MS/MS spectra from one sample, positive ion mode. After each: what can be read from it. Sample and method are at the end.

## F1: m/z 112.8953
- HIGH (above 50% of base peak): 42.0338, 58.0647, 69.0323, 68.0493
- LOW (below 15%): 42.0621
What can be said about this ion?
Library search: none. No formula scored well. Retention 12.9 min.

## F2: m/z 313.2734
- HIGH (above 50% of base peak): 313.2733 [C19H37O3+ precursor], 71.0859 [C5H11+]
- MID (15-50%): 81.0708, 57.0692 [C4H9+], 237.2125
- LOW (below 15%): 278.1125, 85.1001 [C6H13+], 95.0856 [C7H11+], 97.0997, 273.1215, 268.1435, 109.1015 [C8H13+], 150.0490, 239.2413, 123.1125, 43.0528, 57.0323, 257.2363, 285.1555, 69.0700, 67.0529, 205.1015
Identity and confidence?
A weak lead: MG 16:0, C19H38O4, [M+H-H2O]+. This spectrum alone may not be enough to confirm it. Confidence 0.53. Retention 12.5 min.

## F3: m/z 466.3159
- HIGH (above 50% of base peak): 412.2840 [C26H38NO3+ loss of 3 H2O]
- MID (15-50%): 319.2386, 337.2524 [C24H33O+], 430.2921
- LOW (below 15%): 199.1466, 221.1137, 213.1621, 217.1593 [C15H21O+], 157.0992, 82.9482, 44.0484, 466.3228, 349.1569, 158.0805 [C7H12NO3+], 173.1323 [C13H17+], 170.9706, 201.1617, 448.3015, 293.2249, 304.1870, 76.0377, 356.3691
Identity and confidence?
[M+H]+ of C26H43NO6; probably glycocholic acid, CC(CCC(=O)NCC(=O)O)C1CCC2C3C(O)CC4CC(O)CCC4(C)C3CC(O)C12C or a near isomer. Confidence 0.89. Retention 15.0 min.
Candidates for C26H43NO6 [M+H]+, with the chance of each: 0.22 glycocholic acid, CC(CCC(=O)NCC(=O)O)C1CCC2C3C(O)CC4CC(O)CCC4(C)C3CC(O)C12C; 0.11 CC(CCC(=O)NCC(=O)O)C1CCC2C3(O)CCC4CC(O)CCC4(C)C3CC(O)C12C; 0.09 glycohyocholic acid, CC(CCC(=O)NCC(=O)O)C1CCC2C3C(O)C(O)C4CC(O)CCC4(C)C3CCC12C; 0.08 CC(CCC(=O)NCC(=O)O)C1CCC2C3CC(O)C4C(O)CCCC4(C)C3CC(O)C12C; 0.06 CC(CCC(=O)NCC(=O)O)C1CCC2C3CC(O)C4(O)CC(O)CCC4(C)C3CCC12C; 0.44 not listed

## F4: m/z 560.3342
- HIGH (above 50% of base peak): 542.3243 [C28H49NO7P+ loss of H2O]
- MID (15-50%): 184.0723 [C5H15NO4P+], 104.1063 [C5H14NO+]
- LOW (below 15%): 105.1118, 543.3240, 560.3290 [C28H51NO8P+ precursor], 358.9775, 552.4650, 166.0624, 542.2461
What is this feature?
Probably LPC 20:4;O, C28H50NO8P, as [M+H]+. Confidence 0.79. Retention 14.3 min.

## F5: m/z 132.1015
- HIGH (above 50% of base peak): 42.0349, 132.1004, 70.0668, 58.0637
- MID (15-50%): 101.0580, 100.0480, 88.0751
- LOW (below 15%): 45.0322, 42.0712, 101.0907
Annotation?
Likely formula C6H13NO2 ([M+H]+, ion C6H14NO2+). Retention 12.9 min.

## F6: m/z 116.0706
- HIGH (above 50% of base peak): 44.0495 [C2H6N+ loss of C3H4O2], 70.0616
- LOW (below 15%): 44.0811
What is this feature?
Composition C5H10NO2+; not identified further. A better scan would help confirm this. Confidence 0.98. Retention 15.2 min.

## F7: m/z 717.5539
- HIGH (above 50% of base peak): 184.0730 [C5H15NO4P+]
- MID (15-50%): 717.5562 [C39H78N2O7P+ precursor]
- LOW (below 15%): 700.4486, 87.0431 [C4H7O2+], 699.3349, 681.5228, 475.2204, 699.6127, 493.2133
Identity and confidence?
Likely formula C39H77N2O7P ([M+H]+, ion C39H78N2O7P+). Confidence 0.74. Retention 12.6 min.

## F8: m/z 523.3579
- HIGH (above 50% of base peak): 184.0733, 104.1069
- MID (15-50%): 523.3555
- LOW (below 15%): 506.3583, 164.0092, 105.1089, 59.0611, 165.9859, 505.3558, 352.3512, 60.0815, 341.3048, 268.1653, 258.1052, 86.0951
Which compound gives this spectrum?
Composition C26H53NO7P+; not identified further. Class: Glycerophospholipids. The selected precursor is its M+1 isotope peak. Confidence 0.98. Retention 13.1 min.

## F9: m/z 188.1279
- HIGH (above 50% of base peak): 58.0657 [C3H8N+], 188.1278 [C9H18NO3+ precursor]
- MID (15-50%): 101.0391 [C8H5+ loss of CH13NO3], 170.1138
What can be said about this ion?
Likely formula C9H17NO3 ([M+H]+, ion C9H18NO3+). Confidence 0.89. Retention 15.2 min.

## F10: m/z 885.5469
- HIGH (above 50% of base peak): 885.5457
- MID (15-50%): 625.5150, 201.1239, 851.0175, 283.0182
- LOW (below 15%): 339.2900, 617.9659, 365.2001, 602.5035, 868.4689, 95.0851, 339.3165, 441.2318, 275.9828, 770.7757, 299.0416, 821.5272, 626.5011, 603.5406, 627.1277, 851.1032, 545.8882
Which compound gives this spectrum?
Likely formula C47H81O13P ([M+H]+, ion C47H82O13P+). Retention 18.3 min.

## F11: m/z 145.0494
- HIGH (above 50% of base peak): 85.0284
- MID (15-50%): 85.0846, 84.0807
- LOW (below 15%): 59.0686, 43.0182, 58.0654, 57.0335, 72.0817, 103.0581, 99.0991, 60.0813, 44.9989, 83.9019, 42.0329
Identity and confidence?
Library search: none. No formula scored well. Losses from the precursor: C2H4O2 to 85.0284. By mass alone: 85.0284 C4H5O2+, 57.0335 C3H5O+, 43.0182 C2H3O+. Retention 15.3 min.

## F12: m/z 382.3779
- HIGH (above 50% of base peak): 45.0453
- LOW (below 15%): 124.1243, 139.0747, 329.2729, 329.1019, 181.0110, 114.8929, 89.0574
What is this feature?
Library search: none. Tentative formulas, best first: C23H48N3O+ 0.54. The first would be C23H47N3O as [M+H]+. Retention 12.8 min.

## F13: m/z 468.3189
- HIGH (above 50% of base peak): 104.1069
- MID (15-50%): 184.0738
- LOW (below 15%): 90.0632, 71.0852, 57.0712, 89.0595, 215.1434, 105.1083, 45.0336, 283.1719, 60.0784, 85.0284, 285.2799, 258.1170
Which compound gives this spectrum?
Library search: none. No formula scored well. By mass alone: 104.1069 C5H14NO+, 89.0595 C4H9O2+, 71.0852 C5H11+. Retention 13.3 min.

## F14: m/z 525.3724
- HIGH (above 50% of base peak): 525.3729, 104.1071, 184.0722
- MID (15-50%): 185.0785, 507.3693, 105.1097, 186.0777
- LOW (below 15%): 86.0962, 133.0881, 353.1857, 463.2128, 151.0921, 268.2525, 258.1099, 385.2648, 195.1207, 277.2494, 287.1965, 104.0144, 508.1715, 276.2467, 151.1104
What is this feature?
Composition C26H55NO7P+; not identified further. Class: Glycerophospholipids. The selected precursor is its M+1 isotope peak. Confidence 0.97. Retention 13.5 min.

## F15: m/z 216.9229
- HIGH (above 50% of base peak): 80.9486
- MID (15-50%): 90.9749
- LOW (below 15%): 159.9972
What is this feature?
Likely inorganic or metal-containing ion. Confidence 0.65. Retention 15.4 min.

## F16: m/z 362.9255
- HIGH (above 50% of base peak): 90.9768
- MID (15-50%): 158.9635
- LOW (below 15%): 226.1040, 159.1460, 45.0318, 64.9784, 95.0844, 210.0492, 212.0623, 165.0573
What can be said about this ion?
Likely inorganic or metal-containing ion. Confidence 0.80. Retention 18.2 min.

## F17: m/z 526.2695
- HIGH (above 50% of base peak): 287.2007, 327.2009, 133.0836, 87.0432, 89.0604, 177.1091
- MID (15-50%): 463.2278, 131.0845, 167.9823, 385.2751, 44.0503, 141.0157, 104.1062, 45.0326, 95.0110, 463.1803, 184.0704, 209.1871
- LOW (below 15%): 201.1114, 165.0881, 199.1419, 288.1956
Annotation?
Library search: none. No formula scored well. By mass alone: 131.0845 C10H11+, 104.1062 C5H14NO+, 89.0604 C4H9O2+, 87.0432 C4H7O2+, 45.0326 C2H5O+, 44.0503 C2H6N+. Retention 14.9 min.

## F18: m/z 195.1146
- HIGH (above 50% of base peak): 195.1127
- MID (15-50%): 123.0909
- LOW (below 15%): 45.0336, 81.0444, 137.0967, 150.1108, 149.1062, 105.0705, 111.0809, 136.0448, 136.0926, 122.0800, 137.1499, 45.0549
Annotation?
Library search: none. No formula scored well. By mass alone: 137.0967 C9H13O+, 111.0809 C7H11O+, 105.0705 C8H9+, 45.0336 C2H5O+. Retention 15.2 min.

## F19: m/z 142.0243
- HIGH (above 50% of base peak): 44.0132 [CH2NO+ loss of C3H2N2O2], 87.0187 [C2H3N2O2+ loss of C2HNO], 43.0297, 56.0484
- MID (15-50%): 98.0947, 96.0610
- LOW (below 15%): 70.0663, 55.0530, 99.0404, 44.0333, 43.0540
Annotation?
Tentative composition C4H4N3O3+. Confidence 0.84. Retention 14.3 min.

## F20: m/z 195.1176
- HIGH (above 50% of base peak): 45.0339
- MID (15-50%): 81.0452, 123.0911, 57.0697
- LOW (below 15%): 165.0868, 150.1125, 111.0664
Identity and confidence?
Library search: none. No formula scored well. By mass alone: 57.0697 C4H9+, 45.0339 C2H5O+. Retention 15.1 min.

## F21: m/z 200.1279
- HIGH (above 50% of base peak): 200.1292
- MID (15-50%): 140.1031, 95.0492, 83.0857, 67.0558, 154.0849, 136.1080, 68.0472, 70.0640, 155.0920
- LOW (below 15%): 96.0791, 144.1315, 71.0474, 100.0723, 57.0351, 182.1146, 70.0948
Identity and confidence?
Composition C10H18NO3+; not identified further. Retention 14.1 min.

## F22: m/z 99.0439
- HIGH (above 50% of base peak): 43.0181 [C2H3O+ loss of C3H4O], 80.9732, 53.0382 [C4H5+ loss of CH2O2]
- MID (15-50%): 57.0348, 43.0541 [C3H7+ loss of C2O2], 42.0335, 99.0423
- LOW (below 15%): 56.0484, 71.0477, 84.9401
Which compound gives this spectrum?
Likely formula C5H6O2 ([M+H]+, ion C5H7O2+). Confidence 0.73. Retention 14.7 min.
Candidates for C5H6O2 [M+H]+, with the chance of each: 0.15 1,3-Cyclopentanedione, O=C1CCC(=O)C1; 0.05 Furfuryl alcohol, OCc1ccco1; 0.04 prop-2-ynyl acetate, C#CCOC(C)=O; 0.04 pent-4-ynoic acid, C#CCCC(=O)O; 0.72 not listed

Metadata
Organism or sample type: Homo sapiens
Mass spectrometer: 6545 Q-TOF LC/MS
Dose: 10 uL injection
Project: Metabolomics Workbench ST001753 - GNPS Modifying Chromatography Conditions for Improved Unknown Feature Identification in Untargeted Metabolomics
